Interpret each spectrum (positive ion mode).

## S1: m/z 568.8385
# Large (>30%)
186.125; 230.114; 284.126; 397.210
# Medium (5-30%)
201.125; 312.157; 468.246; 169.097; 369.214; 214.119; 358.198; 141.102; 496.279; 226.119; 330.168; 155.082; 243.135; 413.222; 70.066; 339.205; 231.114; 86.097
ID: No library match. No formula scored well. Fragments with one fitting formula: 155.082 C7H11N2O2+, 86.097 C5H12N+. Retention 182 s.

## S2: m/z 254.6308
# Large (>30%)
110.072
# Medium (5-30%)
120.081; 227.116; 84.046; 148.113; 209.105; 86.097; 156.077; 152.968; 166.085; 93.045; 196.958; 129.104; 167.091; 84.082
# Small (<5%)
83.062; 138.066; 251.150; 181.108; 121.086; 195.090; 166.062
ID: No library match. No formula scored well. Retention 47 s.

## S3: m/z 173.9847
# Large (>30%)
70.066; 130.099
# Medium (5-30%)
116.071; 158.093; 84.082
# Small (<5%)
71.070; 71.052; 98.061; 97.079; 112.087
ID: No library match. No formula scored well. Retention 13 s.

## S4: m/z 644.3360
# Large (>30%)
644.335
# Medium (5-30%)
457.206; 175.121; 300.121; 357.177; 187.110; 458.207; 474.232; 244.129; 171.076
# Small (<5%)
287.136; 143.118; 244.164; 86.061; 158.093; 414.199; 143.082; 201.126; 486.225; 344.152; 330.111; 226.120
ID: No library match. No formula scored well. Fragments with one fitting formula: 158.093 C6H12N3O2+, 143.118 C7H15N2O+, 143.082 C6H11N2O2+, 86.061 C4H8NO+. Retention 43 s.

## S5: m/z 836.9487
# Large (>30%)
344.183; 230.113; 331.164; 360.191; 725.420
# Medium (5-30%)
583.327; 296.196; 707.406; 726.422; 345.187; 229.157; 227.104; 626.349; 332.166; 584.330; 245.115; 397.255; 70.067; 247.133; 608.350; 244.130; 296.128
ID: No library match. No formula scored well. Retention 212 s.

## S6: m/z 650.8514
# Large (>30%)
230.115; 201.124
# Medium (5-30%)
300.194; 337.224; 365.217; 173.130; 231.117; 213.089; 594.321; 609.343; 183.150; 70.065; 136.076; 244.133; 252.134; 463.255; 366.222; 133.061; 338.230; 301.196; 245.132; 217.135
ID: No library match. No formula scored well. Fragments with one fitting formula: 136.076 C8H10NO+, 70.065 C4H8N+. Retention 204 s.

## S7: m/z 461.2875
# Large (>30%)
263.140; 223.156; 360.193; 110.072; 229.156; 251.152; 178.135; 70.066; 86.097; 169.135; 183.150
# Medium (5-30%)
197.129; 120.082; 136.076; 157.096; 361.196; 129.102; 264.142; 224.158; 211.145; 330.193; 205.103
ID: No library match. No formula scored well. Fragments with one fitting formula: 169.135 C9H17N2O+, 136.076 C8H10NO+, 120.082 C8H10N+, 110.072 C5H8N3+, 86.097 C5H12N+. Possible markers: 136.076 (tyrosine immonium), 120.082 (phenylalanine immonium), 110.072 (histidine immonium). Retention 172 s.

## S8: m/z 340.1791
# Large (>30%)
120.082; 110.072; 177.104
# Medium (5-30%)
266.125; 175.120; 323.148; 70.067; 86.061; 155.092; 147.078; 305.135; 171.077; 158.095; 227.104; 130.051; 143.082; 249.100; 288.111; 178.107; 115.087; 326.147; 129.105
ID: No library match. No formula scored well. Fragments with one fitting formula: 143.082 C6H11N2O2+, 130.051 C5H8NO3+, 120.082 C8H10N+, 115.087 C5H11N2O+, 110.072 C5H8N3+, 86.061 C4H8NO+. Possible markers: 120.082 (phenylalanine immonium), 110.072 (histidine immonium). Retention 70 s.

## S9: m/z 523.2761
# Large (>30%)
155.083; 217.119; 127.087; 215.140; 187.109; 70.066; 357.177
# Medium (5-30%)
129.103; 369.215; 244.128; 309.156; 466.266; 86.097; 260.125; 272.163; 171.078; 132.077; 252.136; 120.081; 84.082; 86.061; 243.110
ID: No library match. No formula scored well. Fragments with one fitting formula: 171.078 C7H11N2O3+, 155.083 C7H11N2O2+, 129.103 C6H13N2O+, 127.087 C6H11N2O+, 120.081 C8H10N+, 86.097 C5H12N+, 84.082 C5H10N+. Possible markers: 86.097 (leucine or isoleucine immonium). Retention 143 s.

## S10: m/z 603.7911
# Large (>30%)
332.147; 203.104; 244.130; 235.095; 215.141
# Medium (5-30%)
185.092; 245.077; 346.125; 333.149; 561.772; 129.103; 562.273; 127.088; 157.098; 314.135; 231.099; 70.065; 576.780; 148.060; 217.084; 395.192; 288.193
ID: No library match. No formula scored well. Neutral losses: HCN to 576.780. Fragments with one fitting formula: 157.098 C7H13N2O2+, 129.103 C6H13N2O+, 127.088 C6H11N2O+, 70.065 C4H8N+. Retention 138 s.

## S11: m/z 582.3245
# Large (>30%)
129.103 [C6H13N2O+]; 582.324 [precursor]; 215.140 [C10H19N2O3+]
# Medium (5-30%)
240.136 [C11H18N3O3+]; 188.072 [C11H10NO2+]; 343.233 [C14H29N7O3+•]; 351.168 [C16H23N4O5+]; 454.233; 132.102 [C6H14NO2+]; 465.244; 414.233 [C13H32N7O8+]; 129.068; 195.076; 212.104 [C9H14N3O3+]; 368.195 [C16H26N5O5+]; 70.066 [C4H8N+]; 239.153; 84.082 [C5H10N+]; 241.138; 268.127 [C7H18N5O6+]; 358.161; 245.077 [C9H13N2O6+]
ID: C26H44N7O8+; most likely C26H43N7O8 as [M+H]+. No structure assigned. Confidence 0.80. Retention 55 s.
Chance of each structure for C26H43N7O8 [M+H]+: 0.15 CC(C)C(NC(=O)C1CCCN1C(=O)C(CCCCN)NC(=O)C(CCC(N)=O)NC(=O)C1CCC(=O)N1)C(=O)O (in silico) | 0.85 other

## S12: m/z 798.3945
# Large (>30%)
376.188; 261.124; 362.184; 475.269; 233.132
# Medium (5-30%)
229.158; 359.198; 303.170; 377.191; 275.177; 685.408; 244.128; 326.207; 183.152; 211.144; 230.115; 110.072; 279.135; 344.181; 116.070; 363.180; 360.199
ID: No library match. No formula scored well. Retention 208 s.

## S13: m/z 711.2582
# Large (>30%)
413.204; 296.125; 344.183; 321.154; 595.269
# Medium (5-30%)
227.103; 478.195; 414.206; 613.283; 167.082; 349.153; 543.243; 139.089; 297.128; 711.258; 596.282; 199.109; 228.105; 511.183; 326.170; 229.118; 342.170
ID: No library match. No formula scored well. Neutral losses: H3PO4 to 613.283. Retention 93 s.

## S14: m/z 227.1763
# Large (>30%)
86.096 [C5H12N+]; 154.160 [C10H20N+ loss of C2H3NO2]; 114.092 [C6H12NO+]; 225.113
# Medium (5-30%)
72.045 [C3H6NO+]; 182.153; 210.091; 98.098; 112.114 [C7H14N+]; 165.071; 182.088; 181.096; 91.055 [C7H7+]; 199.181 [C11H23N2O+ loss of CO]; 227.176 [precursor]; 107.050 [C7H7O+]; 152.130; 183.159; 115.051 [C4H7N2O2+]; 181.078; 135.045; 110.070
ID: [M+H]+ of C12H22N2O2; a weak lead is Cyclo(L-leucyl-leucyl), CC(C)CC1NC(=O)C(CC(C)C)NC1=O or something close to it. Class: Carboxylic acids and derivatives. Confidence 0.61. Retention 199 s.
Chance of each structure for C12H22N2O2 [M+H]+: 0.61 Cyclo(L-leucyl-leucyl), CC(C)CC1NC(=O)C(CC(C)C)NC1=O | 0.03 Cyclo-(Leu-Ile), CCC(C)C1N=C(O)C(CC(C)C)N=C1O | 0.36 other

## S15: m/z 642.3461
# Large (>30%)
472.241 [C20H34N5O8+]; 226.120 [C10H16N3O3+]; 355.163
# Medium (5-30%)
229.154; 473.238 [C19H33N6O8+]; 244.130 [C10H18N3O4+]; 70.067; 198.125 [C9H16N3O2+]; 329.184 [C14H25N4O5+]; 455.214 [C18H29N7O7+•]; 227.105 [C11H11N6+]; 357.175 [C10H25N6O8+]; 375.187; 115.087 [C5H11N2O+]; 155.082 [C7H11N2O2+]; 143.119 [C7H15N2O+]; 86.098 [C5H12N+]; 171.078 [C7H11N2O3+]; 129.103 [C6H13N2O+]; 230.115; 413.239; 356.159 [C14H22N5O6+]
ID: C28H48N7O10+; most likely C28H47N7O10 as [M+H]+. No structure assigned. Confidence 0.88. Retention 166 s.

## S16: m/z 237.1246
# Large (>30%)
120.081 [C8H10N+]
# Medium (5-30%)
166.088 [C9H12NO2+ loss of C3H5NO]; 110.072; 121.083; 103.053
# Small (<5%)
131.050 [C9H7O+]; 70.067; 91.056; 107.053; 175.119; 97.077; 181.083; 197.094; 153.032; 84.080; 86.095; 129.103; 211.121; 70.031
ID: C12H17N2O3+; most likely C12H16N2O3 as [M+H]+. No structure assigned. Class: Carboxylic acids and derivatives. A better scan would help confirm this. Confidence 0.92. Retention 59 s.

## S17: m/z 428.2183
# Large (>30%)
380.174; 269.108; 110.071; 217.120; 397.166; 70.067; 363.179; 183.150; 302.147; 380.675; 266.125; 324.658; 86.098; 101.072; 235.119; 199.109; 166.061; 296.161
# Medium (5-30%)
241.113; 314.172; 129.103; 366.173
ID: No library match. No formula scored well. Fragments with one fitting formula: 166.061 C7H8N3O2+, 129.103 C6H13N2O+, 110.071 C5H8N3+, 101.072 C4H9N2O+. Possible markers: 110.071 (histidine immonium). Retention 148 s.

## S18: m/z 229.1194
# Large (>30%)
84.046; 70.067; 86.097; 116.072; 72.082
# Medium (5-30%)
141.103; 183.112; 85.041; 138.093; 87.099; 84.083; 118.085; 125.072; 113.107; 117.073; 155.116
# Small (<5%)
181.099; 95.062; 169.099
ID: Ion formula C10H17N2O4+; adduct and structure open. A better scan would help confirm this. Retention 59 s.

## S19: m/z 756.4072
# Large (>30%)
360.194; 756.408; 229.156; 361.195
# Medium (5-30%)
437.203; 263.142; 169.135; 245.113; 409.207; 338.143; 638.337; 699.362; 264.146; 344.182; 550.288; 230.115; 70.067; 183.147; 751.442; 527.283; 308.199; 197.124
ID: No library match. No formula scored well. Fragments with one fitting formula: 169.135 C9H17N2O+. Retention 214 s.

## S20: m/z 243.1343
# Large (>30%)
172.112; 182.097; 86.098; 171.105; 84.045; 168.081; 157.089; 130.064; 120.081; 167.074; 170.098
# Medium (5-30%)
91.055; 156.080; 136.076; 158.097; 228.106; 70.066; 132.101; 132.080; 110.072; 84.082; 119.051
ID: Ion formula C11H19N2O4+; adduct and structure open. A better scan would help confirm this. Retention 149 s.

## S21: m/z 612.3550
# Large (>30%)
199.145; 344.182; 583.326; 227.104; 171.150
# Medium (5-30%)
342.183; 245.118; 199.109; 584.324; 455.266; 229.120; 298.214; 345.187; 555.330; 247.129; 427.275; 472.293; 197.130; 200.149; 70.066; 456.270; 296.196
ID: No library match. No formula scored well. Neutral losses: C2H4 to 584.324. Fragments with one fitting formula: 171.150 C9H19N2O+, 70.066 C4H8N+. Retention 210 s.

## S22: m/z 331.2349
# Large (>30%)
127.087 [C6H11N2O+]; 155.082 [C7H11N2O2+]; 129.102 [C6H13N2O+]; 70.066 [C4H8N+]
# Medium (5-30%)
84.082 [C5H10N+]; 169.134 [C9H17N2O+]; 86.097 [C5H12N+]; 110.071 [C5H8N3+]; 148.061 [C5H10NO4+]; 175.117; 130.050 [C5H8NO3+]; 136.077 [C8H10NO+]; 156.086; 128.091; 120.082 [C8H10N+]; 157.135 [C8H17N2O+]; 112.088 [C5H10N3+]; 72.082 [C4H10N+]
# Small (<5%)
113.071 [C5H9N2O+]; 182.082 [C9H12NO3+]; 171.075; 128.072 [C6H10NO2+]
ID: Tentative composition C15H31N4O4+. Confidence 0.70. Retention 28 s.

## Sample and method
Source: Akkermansia muciniphila
MS platform: impact HD
Preparation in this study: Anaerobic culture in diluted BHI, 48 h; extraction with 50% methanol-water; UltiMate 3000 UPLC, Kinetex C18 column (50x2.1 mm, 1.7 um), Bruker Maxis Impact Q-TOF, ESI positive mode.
Extract: methanol-water (1:1)
Strain: ATCC BAA-835
Time: 48 h
Treatment: reference chemical compound mix
Setting: anaerobic
Medium: diluted BHI
Material: bacterial culture
Dataset: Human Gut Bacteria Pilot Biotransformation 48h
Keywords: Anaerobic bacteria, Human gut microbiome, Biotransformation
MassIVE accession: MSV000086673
